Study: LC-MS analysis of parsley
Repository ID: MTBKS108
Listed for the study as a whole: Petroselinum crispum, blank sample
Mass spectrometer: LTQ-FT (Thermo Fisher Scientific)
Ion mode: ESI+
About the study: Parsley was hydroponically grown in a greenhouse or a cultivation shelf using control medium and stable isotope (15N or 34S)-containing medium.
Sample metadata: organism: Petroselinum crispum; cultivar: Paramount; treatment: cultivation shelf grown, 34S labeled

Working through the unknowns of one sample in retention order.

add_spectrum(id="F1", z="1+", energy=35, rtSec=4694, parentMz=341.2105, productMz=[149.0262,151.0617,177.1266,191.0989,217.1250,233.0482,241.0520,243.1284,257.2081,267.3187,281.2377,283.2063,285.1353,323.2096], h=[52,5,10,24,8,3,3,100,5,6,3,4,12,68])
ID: Ion formula probably C22H29O3+. This ion alone may not settle the call. Some main peaks are unassigned, so the spectrum may be mixed.

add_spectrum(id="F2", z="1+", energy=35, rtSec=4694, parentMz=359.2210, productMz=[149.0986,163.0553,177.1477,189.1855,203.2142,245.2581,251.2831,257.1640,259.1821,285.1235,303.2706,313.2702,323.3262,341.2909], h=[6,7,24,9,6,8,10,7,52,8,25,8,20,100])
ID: Ion formula probably C22H31O4+. Some main peaks are unassigned, so the spectrum may be mixed.

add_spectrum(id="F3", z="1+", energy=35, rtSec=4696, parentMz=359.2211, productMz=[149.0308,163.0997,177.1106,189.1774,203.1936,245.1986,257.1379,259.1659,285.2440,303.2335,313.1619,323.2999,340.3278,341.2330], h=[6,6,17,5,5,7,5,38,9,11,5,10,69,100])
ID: Ion formula probably C22H31O4+. Some main peaks are unassigned, so the spectrum may be mixed.

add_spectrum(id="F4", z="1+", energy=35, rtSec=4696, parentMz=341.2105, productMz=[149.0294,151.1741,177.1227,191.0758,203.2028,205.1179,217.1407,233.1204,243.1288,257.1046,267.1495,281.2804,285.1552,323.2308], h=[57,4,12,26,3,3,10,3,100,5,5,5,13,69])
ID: Ion formula probably C22H29O3+. This ion alone may not settle the call. Some main peaks are unassigned, so the spectrum may be mixed.

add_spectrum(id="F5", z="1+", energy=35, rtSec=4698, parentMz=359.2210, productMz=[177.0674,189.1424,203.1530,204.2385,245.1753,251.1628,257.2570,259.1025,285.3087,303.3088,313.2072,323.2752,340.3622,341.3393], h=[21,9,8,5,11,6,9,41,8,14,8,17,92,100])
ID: Ion formula probably C22H31O4+. A better scan would help confirm this. Some main peaks are unassigned, so the spectrum may be mixed.

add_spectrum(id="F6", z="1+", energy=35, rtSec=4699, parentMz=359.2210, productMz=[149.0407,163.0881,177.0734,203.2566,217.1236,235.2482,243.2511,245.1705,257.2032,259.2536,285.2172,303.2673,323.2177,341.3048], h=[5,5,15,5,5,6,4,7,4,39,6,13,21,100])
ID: Ion formula probably C22H31O4+. A better scan would help confirm this. Some main peaks are unassigned, so the spectrum may be mixed.

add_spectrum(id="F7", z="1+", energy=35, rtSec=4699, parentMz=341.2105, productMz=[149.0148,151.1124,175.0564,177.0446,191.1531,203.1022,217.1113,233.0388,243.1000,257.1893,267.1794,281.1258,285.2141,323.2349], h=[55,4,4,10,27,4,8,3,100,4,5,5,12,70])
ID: Ion formula probably C22H29O3+. This ion alone may not settle the call. Some main peaks are unassigned, so the spectrum may be mixed.

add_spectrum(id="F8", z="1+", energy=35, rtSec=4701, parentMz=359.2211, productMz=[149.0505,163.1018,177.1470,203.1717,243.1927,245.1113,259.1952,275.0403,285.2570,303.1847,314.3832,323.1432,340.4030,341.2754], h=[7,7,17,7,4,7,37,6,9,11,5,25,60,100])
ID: Ion formula probably C22H31O4+. A better scan would help confirm this. Some main peaks are unassigned, so the spectrum may be mixed.

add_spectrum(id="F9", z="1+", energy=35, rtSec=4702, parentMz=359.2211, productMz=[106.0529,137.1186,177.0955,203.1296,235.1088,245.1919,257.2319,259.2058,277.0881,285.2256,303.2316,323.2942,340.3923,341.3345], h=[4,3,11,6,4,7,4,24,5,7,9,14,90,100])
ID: Ion formula probably C22H31O4+. A better scan would help confirm this. Some main peaks are unassigned, so the spectrum may be mixed.

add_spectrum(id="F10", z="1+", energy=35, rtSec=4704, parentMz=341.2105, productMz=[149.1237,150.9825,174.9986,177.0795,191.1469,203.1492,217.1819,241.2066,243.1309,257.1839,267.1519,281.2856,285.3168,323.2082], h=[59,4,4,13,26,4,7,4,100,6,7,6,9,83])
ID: Ion formula probably C22H29O3+. This ion alone may not settle the call. Some main peaks are unassigned, so the spectrum may be mixed.

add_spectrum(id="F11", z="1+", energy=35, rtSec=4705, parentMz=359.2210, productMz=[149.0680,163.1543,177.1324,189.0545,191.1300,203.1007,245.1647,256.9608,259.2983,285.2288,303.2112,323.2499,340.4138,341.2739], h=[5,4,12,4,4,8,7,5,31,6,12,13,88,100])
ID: Ion formula probably C22H31O4+. A better scan would help confirm this. Some main peaks are unassigned, so the spectrum may be mixed.

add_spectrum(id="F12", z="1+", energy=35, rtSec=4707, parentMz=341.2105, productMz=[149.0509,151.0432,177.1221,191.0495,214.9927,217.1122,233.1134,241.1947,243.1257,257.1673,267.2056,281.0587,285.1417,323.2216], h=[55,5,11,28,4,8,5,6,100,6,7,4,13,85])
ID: Ion formula probably C22H29O3+. This ion alone may not settle the call. Some main peaks are unassigned, so the spectrum may be mixed.

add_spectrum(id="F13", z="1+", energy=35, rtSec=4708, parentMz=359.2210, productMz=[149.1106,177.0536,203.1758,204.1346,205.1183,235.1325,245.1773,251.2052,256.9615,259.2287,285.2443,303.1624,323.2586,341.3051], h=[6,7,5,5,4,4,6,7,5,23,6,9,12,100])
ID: Ion formula probably C22H31O4+. Some main peaks are unassigned, so the spectrum may be mixed.

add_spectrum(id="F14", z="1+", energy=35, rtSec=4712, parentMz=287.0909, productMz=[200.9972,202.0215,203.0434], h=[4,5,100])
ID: Ion formula probably C16H15O5+. A better scan would help confirm this. Some main peaks are unassigned, so the spectrum may be mixed.

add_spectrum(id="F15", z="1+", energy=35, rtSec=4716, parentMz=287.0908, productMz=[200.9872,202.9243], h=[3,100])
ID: Ion formula probably C16H15O5+. A better scan would help confirm this. Some main peaks are unassigned, so the spectrum may be mixed.

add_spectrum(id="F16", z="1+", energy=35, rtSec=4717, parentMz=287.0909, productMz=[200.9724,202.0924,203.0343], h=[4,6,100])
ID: Ion formula probably C16H15O5+. Class: Coumarins and derivatives. Confidence 0.89.
Peak formulas, by exact mass: m/z 203.0343 C11H7O4+
Chance of each structure for C16H14O5 [M+H]+: Oxypeucedanin, CC1(C)OC1COc1c2ccoc2cc2oc(=O)ccc12, p=0.26; Pabulenol, C=C(C)C(O)COc1c2ccoc2cc2oc(=O)ccc12, p=0.04; none of these, p=0.70

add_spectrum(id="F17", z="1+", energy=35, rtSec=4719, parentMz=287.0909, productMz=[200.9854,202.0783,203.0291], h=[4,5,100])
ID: Ion formula probably C16H15O5+. A better scan would help confirm this. Some main peaks are unassigned, so the spectrum may be mixed.

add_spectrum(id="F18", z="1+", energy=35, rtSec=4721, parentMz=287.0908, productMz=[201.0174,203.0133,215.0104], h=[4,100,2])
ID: Ion formula probably C16H15O5+. A better scan would help confirm this. Confidence 0.88.
Chance of each structure for C16H14O5 [M+H]+: Oxypeucedanin, CC1(C)OC1COc1c2ccoc2cc2oc(=O)ccc12, p=0.21; Pabulenol, C=C(C)C(O)COc1c2ccoc2cc2oc(=O)ccc12, p=0.03; none of these, p=0.76

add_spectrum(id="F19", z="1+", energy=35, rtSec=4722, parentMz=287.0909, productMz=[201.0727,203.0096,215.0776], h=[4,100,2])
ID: Ion formula probably C16H15O5+. A better scan would help confirm this. Some main peaks are unassigned, so the spectrum may be mixed.

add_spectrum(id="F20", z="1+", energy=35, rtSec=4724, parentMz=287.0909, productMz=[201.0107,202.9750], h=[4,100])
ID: Ion formula probably C16H15O5+. A better scan would help confirm this. Some main peaks are unassigned, so the spectrum may be mixed.

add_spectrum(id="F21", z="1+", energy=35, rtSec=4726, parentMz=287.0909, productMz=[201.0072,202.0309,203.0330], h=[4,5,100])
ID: Ion C16H15O5+, likely [M+H]+ of C16H14O5; structure open. Class: Coumarins and derivatives. Confidence 0.73.
Peak formulas, by exact mass: m/z 203.0330 C11H7O4+
Chance of each structure for C16H14O5 [M+H]+: Oxypeucedanin, CC1(C)OC1COc1c2ccoc2cc2oc(=O)ccc12, p=0.31; Heraclenin, CC1(C)OC1COc1c2occc2cc2ccc(=O)oc12, p=0.07; Pabulenol, C=C(C)C(O)COc1c2ccoc2cc2oc(=O)ccc12, p=0.05; none of these, p=0.57

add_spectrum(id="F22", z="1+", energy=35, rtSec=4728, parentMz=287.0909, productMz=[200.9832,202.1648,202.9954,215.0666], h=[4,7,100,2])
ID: Ion formula probably C16H15O5+. A better scan would help confirm this. Some main peaks are unassigned, so the spectrum may be mixed.

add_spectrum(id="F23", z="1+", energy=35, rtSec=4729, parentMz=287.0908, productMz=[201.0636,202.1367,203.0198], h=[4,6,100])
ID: Ion formula probably C16H15O5+. A better scan would help confirm this. Some main peaks are unassigned, so the spectrum may be mixed.

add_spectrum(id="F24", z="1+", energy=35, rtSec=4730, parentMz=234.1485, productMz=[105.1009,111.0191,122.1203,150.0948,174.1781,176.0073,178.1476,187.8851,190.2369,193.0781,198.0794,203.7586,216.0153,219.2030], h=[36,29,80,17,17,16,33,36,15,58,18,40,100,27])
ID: Ion formula probably C14H20NO2+. A better scan would help confirm this. Some main peaks are unassigned, so the spectrum may be mixed.

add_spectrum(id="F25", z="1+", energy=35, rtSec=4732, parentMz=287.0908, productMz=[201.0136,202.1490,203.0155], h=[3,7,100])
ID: Ion formula probably C16H15O5+. A better scan would help confirm this. Some main peaks are unassigned, so the spectrum may be mixed.

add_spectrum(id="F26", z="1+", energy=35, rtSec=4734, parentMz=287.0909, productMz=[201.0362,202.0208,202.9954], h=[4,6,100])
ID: Ion formula probably C16H15O5+. A better scan would help confirm this. Some main peaks are unassigned, so the spectrum may be mixed.

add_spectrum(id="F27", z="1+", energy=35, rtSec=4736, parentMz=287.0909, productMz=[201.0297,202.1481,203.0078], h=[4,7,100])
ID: Ion formula probably C16H15O5+. A better scan would help confirm this. Some main peaks are unassigned, so the spectrum may be mixed.

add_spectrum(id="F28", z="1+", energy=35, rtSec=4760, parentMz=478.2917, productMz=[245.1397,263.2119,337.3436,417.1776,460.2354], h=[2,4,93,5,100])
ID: Ion formula probably C23H45NO7P+. A better scan would help confirm this. Some main peaks are unassigned, so the spectrum may be mixed.

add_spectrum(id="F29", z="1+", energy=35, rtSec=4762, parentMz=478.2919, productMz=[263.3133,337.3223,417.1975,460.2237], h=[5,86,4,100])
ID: Ion formula probably C23H45NO7P+. A better scan would help confirm this. Some main peaks are unassigned, so the spectrum may be mixed.
